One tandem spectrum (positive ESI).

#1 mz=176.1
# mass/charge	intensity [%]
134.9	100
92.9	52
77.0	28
Reads as inorganic or metal-containing ion. This scan alone may not settle the call. Eluted at 19.0 min.

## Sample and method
Instrument: ABI Sciex 5600 TripleTOF
Study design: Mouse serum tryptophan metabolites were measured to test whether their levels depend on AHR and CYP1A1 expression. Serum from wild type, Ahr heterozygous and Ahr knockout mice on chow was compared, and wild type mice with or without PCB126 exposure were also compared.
Run type: standard
Sample: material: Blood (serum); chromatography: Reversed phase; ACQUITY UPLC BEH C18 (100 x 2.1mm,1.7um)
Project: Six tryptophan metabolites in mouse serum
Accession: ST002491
